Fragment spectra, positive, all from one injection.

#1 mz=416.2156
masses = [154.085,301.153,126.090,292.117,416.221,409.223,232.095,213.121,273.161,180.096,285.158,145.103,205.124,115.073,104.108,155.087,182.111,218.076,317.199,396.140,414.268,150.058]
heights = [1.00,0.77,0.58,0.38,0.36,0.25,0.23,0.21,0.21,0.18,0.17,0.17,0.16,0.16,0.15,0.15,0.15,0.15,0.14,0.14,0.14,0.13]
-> Ion C22H30N3O5+, likely [M+H]+ of C22H29N3O5; structure open. A better scan would help confirm this. Retention time: 218 s.
Peaks: 126.090: C7H12NO+; 154.085: C8H12NO2+; 180.096: C5H14N3O4+; 182.111: C5H16N3O4+; 213.121: C10H17N2O3+; 218.076: C7H12N3O5+; 232.095: C13H14NO3+; 285.158: C17H21N2O2+; 292.117: C15H18NO5+; 301.153: C17H21N2O3+; 416.221: precursor
Possible structures for C22H29N3O5 [M+H]+ (probability): CCC(=O)N1CCCC1C(=O)NC(Cc1ccccc1)C(=O)N1CCCC1C(=O)O (in silico): 0.10; not listed: 0.90

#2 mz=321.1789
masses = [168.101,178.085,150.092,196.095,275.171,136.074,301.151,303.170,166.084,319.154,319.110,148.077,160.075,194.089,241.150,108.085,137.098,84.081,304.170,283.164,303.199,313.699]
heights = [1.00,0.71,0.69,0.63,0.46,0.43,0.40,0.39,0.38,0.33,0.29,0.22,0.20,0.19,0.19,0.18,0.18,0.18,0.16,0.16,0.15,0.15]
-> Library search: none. Formula candidates: C17H25N2O4+, score 0.55. If right, neutral C17H24N2O4, [M+H]+. Under C17H25N2O4+: fragments: 303.170 C17H23N2O3+, 283.164 C14H23N2O4+, 196.095 C10H14NO3+, 178.085 C10H12NO2+, 168.101 C9H14NO2+, 166.084 C9H12NO2+, 160.075 C10H10NO+, 150.092 C9H12NO+, 148.077 C9H10NO+, 136.074 C8H10NO+, 84.081 C5H10N+. Mass differences fit CH2O2 to 275.171. Retention time: 225 s.

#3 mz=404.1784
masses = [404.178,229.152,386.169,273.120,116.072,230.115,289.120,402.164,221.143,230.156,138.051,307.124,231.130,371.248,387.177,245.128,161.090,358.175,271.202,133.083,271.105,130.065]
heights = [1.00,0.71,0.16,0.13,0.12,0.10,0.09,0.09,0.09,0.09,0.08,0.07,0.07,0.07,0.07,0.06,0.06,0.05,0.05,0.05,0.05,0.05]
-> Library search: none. Formula: undetermined. Mass differences fit H2O to 386.169. Low-mass fragments fit 161.090 C6H13N2O3+. Retention time: 204 s.

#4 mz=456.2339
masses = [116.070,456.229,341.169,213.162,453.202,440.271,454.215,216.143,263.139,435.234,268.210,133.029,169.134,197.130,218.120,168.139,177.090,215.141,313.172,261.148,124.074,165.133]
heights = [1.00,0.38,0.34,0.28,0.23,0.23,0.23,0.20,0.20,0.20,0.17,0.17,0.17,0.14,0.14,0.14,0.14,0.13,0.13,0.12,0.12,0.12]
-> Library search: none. Formula: undetermined. Low-mass fragments fit 169.134 C9H17N2O+, 116.070 C5H10NO2+. Retention time: 215 s.

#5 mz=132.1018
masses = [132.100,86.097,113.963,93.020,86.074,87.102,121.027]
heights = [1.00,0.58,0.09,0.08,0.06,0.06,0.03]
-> [M+H]+ of C6H13NO2; a weak lead is Leucine, CC(C)CC(N)C(=O)O or something close to it. Class: Carboxylic acids and derivatives. Retention time: 213 s.
Peaks: 86.097: C5H12N+ (CH2O2 lost); 132.100: precursor
Possible structures for C6H13NO2 [M+H]+ (probability): Leucine, CC(C)CC(N)C(=O)O: 0.60; Isoleucine, CCC(C)C(N)C(=O)O: 0.07; not listed: 0.33

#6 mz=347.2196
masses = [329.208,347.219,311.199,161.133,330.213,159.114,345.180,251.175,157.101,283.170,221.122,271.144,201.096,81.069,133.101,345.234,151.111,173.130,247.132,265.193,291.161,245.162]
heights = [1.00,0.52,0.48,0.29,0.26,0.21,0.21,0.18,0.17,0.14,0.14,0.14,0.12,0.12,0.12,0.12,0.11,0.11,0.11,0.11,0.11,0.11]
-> Ion formula probably C21H31O4+. Retention time: 204 s.
Peaks: 81.069: C6H9+; 133.101: C10H13+; 151.111: C10H15O+; 157.101: C12H13+; 161.133: C12H17+; 173.130: C13H17+; 247.132: C15H19O3+; 265.193: C20H25+ (CH6O4 lost); 283.170: C19H23O2+ (C2H8O2 lost); 311.199: C21H27O2+ (2 H2O lost); 329.208: C21H29O3+ (H2O lost); 347.219: precursor

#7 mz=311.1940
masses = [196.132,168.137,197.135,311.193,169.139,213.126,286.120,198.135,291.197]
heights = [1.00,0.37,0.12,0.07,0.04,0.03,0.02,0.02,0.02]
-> Ion C16H27N2O4+, likely [M+H]+ of C16H26N2O4; structure open. Class: Carboxylic acids and derivatives. Retention time: 207 s.
Peaks: 168.137: C10H18NO+; 196.132: C11H18NO2+; 311.193: precursor
Possible structures for C16H26N2O4 [M+H]+ (probability): CC(C)(C)CC(=O)N1CCCC1C(=O)N1CCC(C(=O)O)C1: 0.13; CCCCCC(=O)N1CCCC1C(=O)N1CCCC1C(=O)O (in silico): 0.06; not listed: 0.81

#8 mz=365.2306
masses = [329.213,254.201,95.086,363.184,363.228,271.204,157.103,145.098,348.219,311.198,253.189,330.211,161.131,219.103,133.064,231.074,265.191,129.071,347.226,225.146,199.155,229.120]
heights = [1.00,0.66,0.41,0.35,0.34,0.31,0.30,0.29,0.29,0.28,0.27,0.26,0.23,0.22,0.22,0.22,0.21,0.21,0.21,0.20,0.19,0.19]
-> Ion formula probably C21H33O5+. Retention time: 215 s.

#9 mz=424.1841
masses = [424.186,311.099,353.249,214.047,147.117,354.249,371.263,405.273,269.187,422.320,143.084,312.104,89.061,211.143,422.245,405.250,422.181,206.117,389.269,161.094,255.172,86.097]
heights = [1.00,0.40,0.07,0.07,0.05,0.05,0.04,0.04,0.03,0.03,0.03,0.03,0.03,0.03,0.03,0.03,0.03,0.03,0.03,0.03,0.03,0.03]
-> Ion formula probably C21H27N3NaO5+. Another ion of the same compound would help confirm this. Retention time: 207 s.
Peaks: 86.097: C5H12N+; 147.117: C11H15+; 206.117: C12H16NO2+; 424.186: precursor

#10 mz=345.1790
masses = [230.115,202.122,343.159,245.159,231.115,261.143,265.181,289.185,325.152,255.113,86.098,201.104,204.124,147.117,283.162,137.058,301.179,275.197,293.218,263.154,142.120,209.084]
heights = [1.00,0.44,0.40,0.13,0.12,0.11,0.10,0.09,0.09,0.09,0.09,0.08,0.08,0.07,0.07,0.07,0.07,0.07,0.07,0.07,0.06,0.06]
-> Ion C19H25N2O4+, likely [M+H]+ of C19H24N2O4; structure open. A better scan would help confirm this. Retention time: 222 s.
Peaks: 86.098: C5H12N+; 137.058: C8H9O2+; 147.117: C11H15+; 202.122: C13H16NO+; 230.115: C14H16NO2+; 231.115: C18H15+; 255.113: C15H15N2O2+ (C4H10O2 lost); 263.154: C18H19N2+ (CH6O4 lost)

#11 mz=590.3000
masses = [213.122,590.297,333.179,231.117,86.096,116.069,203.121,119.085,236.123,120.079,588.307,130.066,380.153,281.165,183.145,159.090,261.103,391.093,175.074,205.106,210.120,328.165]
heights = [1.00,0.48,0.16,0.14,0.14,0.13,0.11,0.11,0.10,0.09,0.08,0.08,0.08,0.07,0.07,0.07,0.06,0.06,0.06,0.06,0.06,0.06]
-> Ion C29H44N5O6S+, likely [M+H]+ of C29H43N5O6S; structure open. A better scan would help confirm this. Retention time: 209 s.
Peaks: 86.096: C5H12N+; 116.069: C5H10NO2+; 119.085: C9H11+; 120.079: C8H10N+; 130.066: C6H12NS+; 159.090: C10H11N2+; 175.074: C11H11O2+; 203.121: C9H19N2OS+; 213.122: C10H17N2O3+; 391.093: C18H19N2O6S+; 590.297: precursor
Possible structures for C29H43N5O6S [M+H]+ (probability): CSCCC(NC(=O)C(N)C(C)C)C(=O)NC(Cc1ccccc1)C(=O)N1CCCC1C(=O)N1CCCC1C(=O)O (in silico): 0.16; not listed: 0.84

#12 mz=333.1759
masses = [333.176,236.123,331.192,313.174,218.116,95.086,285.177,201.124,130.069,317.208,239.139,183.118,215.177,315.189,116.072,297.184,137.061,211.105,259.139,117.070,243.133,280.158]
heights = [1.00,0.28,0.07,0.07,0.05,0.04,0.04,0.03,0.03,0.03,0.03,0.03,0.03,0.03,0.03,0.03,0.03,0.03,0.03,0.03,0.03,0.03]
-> Ion formula probably C16H26N2NaO4+. A better scan would help confirm this. Retention time: 206 s.
Peaks: 95.086: C7H11+; 117.070: C9H9+; 137.061: C8H9O2+; 236.123: C11H19NNaO3+ (C5H7NO lost); 259.139: C13H20N2NaO2+ (C3H6O2 lost); 333.176: precursor

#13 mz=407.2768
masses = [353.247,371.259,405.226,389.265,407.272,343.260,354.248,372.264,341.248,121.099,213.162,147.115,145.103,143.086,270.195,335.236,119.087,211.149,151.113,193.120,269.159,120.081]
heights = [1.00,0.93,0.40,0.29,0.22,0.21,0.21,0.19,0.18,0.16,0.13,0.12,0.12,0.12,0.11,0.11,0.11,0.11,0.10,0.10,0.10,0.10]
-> Ion C24H39O5+, likely [M+H]+ of C24H38O5; structure open. Retention time: 216 s.
Peaks: 143.086: C11H11+; 147.115: C11H15+; 151.113: C10H15O+; 193.120: C12H17O2+; 211.149: C16H19+; 213.162: C16H21+; 335.236: C24H31O+ (H8O4 lost); 341.248: C23H33O2+ (CH6O3 lost); 343.260: C23H35O2+ (CH2O2 + H2O lost); 353.247: C24H33O2+ (3 H2O lost); 371.259: C24H35O3+ (2 H2O lost); 389.265: C24H37O4+ (H2O lost)

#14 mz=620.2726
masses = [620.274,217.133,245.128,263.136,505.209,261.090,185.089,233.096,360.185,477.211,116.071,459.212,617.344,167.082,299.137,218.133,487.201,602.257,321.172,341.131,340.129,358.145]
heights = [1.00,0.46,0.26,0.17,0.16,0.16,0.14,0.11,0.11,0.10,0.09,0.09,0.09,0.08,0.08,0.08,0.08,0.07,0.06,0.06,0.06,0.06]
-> Ion C29H42N5O8S+, likely [M+H]+ of C29H41N5O8S; structure open. Class: Polypeptides. A better scan would help confirm this. Retention time: 221 s.
Peaks: 116.071: C5H10NO2+; 167.082: C8H11N2O2+; 217.133: C13H17N2O+; 602.257: C29H40N5O7S+ (H2O lost); 620.274: precursor
Possible structures for C29H41N5O8S [M+H]+ (probability): CSCCC(NC(=O)C(N)CCC(=O)O)C(=O)N1CCCC1C(=O)NC(Cc1ccccc1)C(=O)N1CCCC1C(=O)O (in silico): 0.19; not listed: 0.81

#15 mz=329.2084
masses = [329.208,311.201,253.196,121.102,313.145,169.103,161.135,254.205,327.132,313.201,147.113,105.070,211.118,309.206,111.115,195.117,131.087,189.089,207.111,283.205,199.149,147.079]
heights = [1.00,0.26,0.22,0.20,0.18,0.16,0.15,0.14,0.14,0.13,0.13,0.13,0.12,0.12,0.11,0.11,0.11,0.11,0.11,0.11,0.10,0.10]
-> Ion formula probably C21H29O3+. A better scan would help confirm this. Retention time: 216 s.

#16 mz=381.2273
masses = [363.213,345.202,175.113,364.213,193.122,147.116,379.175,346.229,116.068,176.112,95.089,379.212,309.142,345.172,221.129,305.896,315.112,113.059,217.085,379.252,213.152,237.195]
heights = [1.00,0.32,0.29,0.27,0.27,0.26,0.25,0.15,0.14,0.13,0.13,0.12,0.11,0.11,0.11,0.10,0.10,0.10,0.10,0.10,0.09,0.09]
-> Ion formula probably C21H33O6+. A better scan would help confirm this. Retention time: 221 s.
Peaks: 113.059: C6H9O2+; 147.116: C11H15+; 175.113: C12H15O+; 193.122: C12H17O2+; 345.202: C21H29O4+ (2 H2O lost); 363.213: C21H31O5+ (H2O lost)

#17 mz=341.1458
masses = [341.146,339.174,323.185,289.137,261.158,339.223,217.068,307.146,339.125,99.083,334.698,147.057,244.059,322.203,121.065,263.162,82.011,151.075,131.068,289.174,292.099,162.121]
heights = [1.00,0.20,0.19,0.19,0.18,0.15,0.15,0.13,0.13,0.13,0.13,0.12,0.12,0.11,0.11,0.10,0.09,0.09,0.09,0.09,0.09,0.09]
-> Ion formula probably C17H22N2NaO4+. Another ion of the same compound would help confirm this. Retention time: 217 s.

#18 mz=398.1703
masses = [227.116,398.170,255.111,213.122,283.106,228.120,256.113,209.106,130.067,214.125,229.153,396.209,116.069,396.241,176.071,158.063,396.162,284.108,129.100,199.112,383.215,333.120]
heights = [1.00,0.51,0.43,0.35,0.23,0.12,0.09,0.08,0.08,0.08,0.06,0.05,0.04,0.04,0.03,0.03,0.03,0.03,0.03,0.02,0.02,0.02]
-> Ion C21H24N3O5+, likely [M+H]+ of C21H23N3O5; structure open. Retention time: 205 s.
Peaks: 116.069: C5H10NO2+; 209.106: C14H13N2+; 213.122: C10H17N2O3+; 227.116: C14H15N2O+; 255.111: C15H15N2O2+; 283.106: C16H15N2O3+; 398.170: precursor
Possible structures for C21H23N3O5 [M+H]+ (probability): O=C(Cc1c[nH]c2ccccc12)C(=O)N1CCCC1C(=O)N1CCCC1C(=O)O (in silico): 0.21; not listed: 0.79

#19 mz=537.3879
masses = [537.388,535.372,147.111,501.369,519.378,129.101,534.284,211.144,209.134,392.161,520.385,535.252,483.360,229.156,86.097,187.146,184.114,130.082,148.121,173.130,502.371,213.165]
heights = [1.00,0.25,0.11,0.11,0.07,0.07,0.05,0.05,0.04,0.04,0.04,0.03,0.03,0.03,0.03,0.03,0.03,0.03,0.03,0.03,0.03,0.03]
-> Ion formula probably C30H53N2O6+. Class: Steroids and steroid derivatives. Retention time: 220 s.
Peaks: 86.097: C5H12N+; 129.101: C6H13N2O+; 147.111: C6H15N2O2+; 173.130: C13H17+; 187.146: C14H19+; 211.144: C11H19N2O2+; 213.165: C16H21+; 483.360: C30H47N2O3+ (3 H2O lost); 501.369: C30H49N2O4+ (2 H2O lost); 519.378: C30H51N2O5+ (H2O lost); 537.388: precursor
Possible structures for C30H52N2O6 [M+H]+ (probability): Lys-CA, CC(CCC(=O)NC(CCCCN)C(=O)O)C1CCC2C3C(O)CC4CC(O)CCC4(C)C3CC(O)C12C: 0.04; Lys-bMCA, CC(CCC(=O)NC(CCCCN)C(=O)O)C1CCC2C3C(O)C(O)C4CC(O)CCC4(C)C3CCC12C (in silico): 0.04; CC(CCC(=O)NC(CCCCN)C(=O)O)C1CCC2C3C(O)CC4C(O)C(O)CCC4(C)C3CCC12C (in silico): 0.03; CC(CCC(=O)NCCCCC(N)C(=O)O)C1CCC2C3C(O)C(O)C4CC(O)CCC4(C)C3CCC12C (in silico): 0.03; not listed: 0.86

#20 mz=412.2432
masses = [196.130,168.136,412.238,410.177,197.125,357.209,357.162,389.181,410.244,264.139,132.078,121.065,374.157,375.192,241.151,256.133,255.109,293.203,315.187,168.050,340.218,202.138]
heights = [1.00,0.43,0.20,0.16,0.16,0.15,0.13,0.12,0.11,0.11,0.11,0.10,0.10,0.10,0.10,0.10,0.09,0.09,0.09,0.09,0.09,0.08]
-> Ion formula probably C20H34N3O6+. A better scan would help confirm this. Retention time: 203 s.
Peaks: 121.065: C8H9O+; 168.050: C4H10NO6+; 168.136: C10H18NO+; 197.125: C10H17N2O2+; 264.139: C18H18NO+; 293.203: C13H29N2O5+; 315.187: C15H27N2O5+ (C5H7NO lost); 340.218: C17H30N3O4+ (C3H4O2 lost); 412.238: precursor

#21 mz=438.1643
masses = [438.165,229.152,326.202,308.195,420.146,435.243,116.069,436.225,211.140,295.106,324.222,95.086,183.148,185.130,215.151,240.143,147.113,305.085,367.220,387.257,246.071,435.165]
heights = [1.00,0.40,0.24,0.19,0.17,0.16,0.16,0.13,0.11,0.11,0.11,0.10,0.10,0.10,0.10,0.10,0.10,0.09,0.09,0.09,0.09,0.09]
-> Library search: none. Formula: undetermined. Low-mass fragments fit 116.069 C5H10NO2+, 95.086 C7H11+. Retention time: 204 s.

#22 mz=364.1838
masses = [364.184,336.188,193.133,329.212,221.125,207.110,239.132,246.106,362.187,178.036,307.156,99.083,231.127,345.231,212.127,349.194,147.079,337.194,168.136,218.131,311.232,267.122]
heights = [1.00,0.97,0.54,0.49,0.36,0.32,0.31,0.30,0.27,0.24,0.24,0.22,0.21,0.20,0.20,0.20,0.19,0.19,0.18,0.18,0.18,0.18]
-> Composition C18H26N3O5+; not identified further. A better scan would help confirm this. Retention time: 202 s.
Peaks: 168.136: C10H18NO+; 193.133: C11H17N2O+; 207.110: C11H15N2O2+; 212.127: C11H18NO3+; 246.106: C9H16N3O5+; 267.122: C14H19O5+ (C4H7N3 lost); 307.156: C17H23O5+ (CH3N3 lost); 336.188: C17H26N3O4+ (CO lost); 364.184: precursor

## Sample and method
Sample origin: Mus musculus
MS platform: maXis
Material: feces
Extract: ethanol-water (9:1)
Strain: FVB
Health: FVB, NASH driven HCC, no IgA
Method: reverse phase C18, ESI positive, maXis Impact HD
Genotype: Iga knockout
Time: 5 months
Treatment: high-fat diet
Antibiotics: none
Title: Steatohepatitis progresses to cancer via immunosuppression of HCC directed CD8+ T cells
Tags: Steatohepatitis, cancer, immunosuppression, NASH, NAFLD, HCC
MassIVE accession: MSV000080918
